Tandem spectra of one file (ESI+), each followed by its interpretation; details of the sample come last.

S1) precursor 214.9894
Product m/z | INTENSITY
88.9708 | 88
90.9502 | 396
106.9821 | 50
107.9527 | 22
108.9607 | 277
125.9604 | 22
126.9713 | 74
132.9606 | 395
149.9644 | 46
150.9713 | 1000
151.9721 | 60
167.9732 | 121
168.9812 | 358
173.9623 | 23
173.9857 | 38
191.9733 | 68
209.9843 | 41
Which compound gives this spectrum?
Reads as inorganic or metal-containing ion. It comes off at 9.4 min.

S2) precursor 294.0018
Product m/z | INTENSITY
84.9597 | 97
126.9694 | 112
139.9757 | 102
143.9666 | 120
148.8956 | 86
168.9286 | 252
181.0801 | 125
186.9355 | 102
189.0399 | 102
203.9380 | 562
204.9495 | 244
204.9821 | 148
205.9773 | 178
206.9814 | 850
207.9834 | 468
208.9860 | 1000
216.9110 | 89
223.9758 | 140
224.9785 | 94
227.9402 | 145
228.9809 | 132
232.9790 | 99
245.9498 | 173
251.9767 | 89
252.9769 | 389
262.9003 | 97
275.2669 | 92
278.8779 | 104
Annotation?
Candidate ion formulas, none certain: C7H8N3O8S+ (72% of fragment height). It comes off at 9.4 min.

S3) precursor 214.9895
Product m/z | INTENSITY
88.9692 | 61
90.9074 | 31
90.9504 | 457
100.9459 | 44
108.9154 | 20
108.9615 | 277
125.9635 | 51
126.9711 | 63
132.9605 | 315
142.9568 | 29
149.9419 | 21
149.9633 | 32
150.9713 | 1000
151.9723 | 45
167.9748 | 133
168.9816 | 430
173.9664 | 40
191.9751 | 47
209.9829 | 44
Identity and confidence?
Reads as inorganic or metal-containing ion. It comes off at 9.4 min.

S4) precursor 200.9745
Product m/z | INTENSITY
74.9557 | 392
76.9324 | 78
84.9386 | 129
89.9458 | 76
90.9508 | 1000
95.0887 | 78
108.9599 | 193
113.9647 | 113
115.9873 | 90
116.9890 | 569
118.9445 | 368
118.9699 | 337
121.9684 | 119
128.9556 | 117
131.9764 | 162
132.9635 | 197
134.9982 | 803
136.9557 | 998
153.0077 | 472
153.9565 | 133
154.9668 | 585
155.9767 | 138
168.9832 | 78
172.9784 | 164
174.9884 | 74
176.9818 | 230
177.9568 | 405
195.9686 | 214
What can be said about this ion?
Reads as inorganic or metal-containing ion. It comes off at 9.4 min.

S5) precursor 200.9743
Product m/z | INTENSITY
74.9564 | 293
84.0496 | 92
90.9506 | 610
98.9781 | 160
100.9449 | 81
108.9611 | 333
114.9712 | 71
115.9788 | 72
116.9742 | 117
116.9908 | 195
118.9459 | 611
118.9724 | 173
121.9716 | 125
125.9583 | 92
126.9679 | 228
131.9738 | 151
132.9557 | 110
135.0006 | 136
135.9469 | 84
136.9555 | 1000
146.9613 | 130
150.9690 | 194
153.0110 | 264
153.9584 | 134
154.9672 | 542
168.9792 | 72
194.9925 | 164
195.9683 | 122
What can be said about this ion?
Reads as inorganic or metal-containing ion. It comes off at 9.4 min.

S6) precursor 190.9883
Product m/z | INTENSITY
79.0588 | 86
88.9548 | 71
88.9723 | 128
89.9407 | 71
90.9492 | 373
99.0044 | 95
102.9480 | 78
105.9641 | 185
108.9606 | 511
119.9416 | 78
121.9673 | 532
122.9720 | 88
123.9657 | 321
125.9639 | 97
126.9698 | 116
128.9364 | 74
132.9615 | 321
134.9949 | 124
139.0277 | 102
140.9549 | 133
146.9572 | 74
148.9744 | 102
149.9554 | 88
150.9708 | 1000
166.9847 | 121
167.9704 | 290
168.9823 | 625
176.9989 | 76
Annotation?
Reads as inorganic or metal-containing ion. It comes off at 9.4 min.

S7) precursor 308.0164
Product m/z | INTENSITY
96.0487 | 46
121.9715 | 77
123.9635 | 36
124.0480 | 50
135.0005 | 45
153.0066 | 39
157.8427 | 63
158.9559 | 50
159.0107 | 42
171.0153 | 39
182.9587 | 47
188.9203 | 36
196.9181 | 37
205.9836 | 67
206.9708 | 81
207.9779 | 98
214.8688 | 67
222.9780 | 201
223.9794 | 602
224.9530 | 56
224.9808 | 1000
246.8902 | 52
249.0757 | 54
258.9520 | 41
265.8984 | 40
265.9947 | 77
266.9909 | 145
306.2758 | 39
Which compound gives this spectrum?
Candidate ion formulas, none certain: C12H10N3O3S2+ (78% of fragment height). The first would be C12H9N3O3S2 as [M+H]+. Assuming C12H10N3O3S2+: fragments: 266.9909 C10H7N2O3S2+, 265.9947 C11H8NO3S2+, 224.9808 C8H5N2O2S2+, 159.0107 C6H7O3S+. It comes off at 9.5 min.

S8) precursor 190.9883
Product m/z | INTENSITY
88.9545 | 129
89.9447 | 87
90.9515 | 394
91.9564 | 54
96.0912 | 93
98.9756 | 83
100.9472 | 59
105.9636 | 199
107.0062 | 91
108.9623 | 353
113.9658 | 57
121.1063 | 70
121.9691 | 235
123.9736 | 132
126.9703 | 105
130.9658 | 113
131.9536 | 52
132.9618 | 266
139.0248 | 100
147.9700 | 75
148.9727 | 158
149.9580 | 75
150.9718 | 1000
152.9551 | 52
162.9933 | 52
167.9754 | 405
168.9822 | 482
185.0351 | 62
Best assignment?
Reads as inorganic or metal-containing ion. It comes off at 9.5 min.

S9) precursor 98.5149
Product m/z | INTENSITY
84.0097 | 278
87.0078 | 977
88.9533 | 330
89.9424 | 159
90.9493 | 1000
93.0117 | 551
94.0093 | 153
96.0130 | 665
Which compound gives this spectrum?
No annotation. It comes off at 9.5 min.

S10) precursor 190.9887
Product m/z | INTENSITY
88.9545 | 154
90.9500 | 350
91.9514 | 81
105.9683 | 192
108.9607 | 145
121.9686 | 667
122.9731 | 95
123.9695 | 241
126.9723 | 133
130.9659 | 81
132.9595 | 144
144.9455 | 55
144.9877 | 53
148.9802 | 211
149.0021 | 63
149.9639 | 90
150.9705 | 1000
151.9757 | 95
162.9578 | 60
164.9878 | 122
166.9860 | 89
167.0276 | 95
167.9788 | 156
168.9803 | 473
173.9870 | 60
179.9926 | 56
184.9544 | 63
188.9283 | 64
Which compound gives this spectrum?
Reads as inorganic or metal-containing ion. A better scan would help confirm this. It comes off at 9.5 min.

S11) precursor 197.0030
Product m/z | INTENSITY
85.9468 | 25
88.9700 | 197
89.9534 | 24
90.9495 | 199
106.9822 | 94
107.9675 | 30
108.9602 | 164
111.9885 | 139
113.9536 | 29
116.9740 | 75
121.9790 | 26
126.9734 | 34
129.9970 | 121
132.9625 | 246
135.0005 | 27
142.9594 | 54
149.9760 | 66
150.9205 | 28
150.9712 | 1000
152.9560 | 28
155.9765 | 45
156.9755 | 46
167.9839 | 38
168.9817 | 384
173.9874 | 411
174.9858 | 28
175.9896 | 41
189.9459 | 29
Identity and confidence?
Reads as inorganic or metal-containing ion. It comes off at 9.5 min.

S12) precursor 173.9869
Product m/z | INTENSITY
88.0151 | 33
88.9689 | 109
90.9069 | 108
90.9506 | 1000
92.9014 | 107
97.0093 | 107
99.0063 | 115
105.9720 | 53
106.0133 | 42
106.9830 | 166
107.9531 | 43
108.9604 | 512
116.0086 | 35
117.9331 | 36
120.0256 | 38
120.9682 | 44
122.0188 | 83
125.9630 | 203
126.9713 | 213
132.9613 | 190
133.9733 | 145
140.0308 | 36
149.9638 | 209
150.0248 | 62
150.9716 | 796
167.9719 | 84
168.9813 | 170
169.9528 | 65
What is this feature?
Reads as inorganic or metal-containing ion. It comes off at 9.5 min.

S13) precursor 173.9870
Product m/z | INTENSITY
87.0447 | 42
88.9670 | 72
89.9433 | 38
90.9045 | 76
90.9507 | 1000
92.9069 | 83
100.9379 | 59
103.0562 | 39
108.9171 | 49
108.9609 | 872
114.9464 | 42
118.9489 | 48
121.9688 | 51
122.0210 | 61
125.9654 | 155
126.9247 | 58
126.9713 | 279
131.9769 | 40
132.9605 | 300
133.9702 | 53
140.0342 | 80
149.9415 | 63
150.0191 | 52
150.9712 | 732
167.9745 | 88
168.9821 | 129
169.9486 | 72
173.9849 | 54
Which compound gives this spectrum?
Reads as inorganic or metal-containing ion. It comes off at 9.6 min.

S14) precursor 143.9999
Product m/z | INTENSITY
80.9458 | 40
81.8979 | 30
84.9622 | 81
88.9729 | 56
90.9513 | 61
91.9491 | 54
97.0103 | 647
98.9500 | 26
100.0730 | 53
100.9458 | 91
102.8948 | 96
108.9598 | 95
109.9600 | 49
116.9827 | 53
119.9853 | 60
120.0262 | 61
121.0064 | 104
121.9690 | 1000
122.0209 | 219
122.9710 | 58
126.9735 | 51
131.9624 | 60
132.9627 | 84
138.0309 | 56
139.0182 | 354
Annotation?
Reads as metal adduct ion. It comes off at 9.6 min.

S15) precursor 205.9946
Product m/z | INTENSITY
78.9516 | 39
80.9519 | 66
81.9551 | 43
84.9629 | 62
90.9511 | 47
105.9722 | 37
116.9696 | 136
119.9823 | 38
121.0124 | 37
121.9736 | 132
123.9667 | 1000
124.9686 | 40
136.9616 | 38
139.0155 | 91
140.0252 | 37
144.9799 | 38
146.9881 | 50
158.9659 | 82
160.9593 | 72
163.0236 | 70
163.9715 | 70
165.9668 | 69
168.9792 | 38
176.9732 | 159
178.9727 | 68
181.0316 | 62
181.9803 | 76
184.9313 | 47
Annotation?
Candidate ion formulas, none certain: C6H8NO3S2+ (43% of fragment height). It comes off at 9.6 min.

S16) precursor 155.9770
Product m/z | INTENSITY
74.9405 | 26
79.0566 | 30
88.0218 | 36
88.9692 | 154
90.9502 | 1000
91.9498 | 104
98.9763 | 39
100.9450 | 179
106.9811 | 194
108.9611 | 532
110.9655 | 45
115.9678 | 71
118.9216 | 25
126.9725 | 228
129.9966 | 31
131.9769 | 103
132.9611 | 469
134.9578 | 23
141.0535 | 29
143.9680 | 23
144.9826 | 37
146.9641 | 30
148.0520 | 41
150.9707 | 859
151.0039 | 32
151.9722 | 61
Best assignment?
Reads as inorganic or metal-containing ion. It comes off at 9.6 min.

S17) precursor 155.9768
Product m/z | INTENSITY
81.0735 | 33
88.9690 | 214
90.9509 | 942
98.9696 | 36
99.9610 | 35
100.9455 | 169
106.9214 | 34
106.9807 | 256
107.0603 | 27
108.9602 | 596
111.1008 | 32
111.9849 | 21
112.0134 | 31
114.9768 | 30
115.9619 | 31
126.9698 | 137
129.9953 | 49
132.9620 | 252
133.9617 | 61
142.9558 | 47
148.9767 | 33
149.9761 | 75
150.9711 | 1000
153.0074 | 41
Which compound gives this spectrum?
Reads as inorganic or metal-containing ion. It comes off at 9.6 min.

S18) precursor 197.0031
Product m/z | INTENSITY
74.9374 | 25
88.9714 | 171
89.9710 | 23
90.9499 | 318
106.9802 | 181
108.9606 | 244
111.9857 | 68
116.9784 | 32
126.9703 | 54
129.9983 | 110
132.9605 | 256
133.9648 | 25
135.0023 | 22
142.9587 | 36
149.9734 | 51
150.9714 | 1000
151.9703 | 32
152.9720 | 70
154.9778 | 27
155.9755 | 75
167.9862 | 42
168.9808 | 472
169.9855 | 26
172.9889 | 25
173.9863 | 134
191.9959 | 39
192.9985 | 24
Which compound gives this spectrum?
Reads as inorganic or metal-containing ion. It comes off at 9.7 min.

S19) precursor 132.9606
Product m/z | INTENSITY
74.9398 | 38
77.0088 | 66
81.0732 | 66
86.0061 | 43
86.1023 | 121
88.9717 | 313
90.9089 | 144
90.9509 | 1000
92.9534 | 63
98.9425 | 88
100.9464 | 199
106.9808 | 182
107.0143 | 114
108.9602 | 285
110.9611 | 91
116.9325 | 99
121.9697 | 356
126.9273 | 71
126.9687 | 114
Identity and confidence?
Reads as inorganic or metal-containing ion. It comes off at 9.7 min.

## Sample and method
The study covers: Mus musculus, Leishmania major
Instrument: maXis
Study: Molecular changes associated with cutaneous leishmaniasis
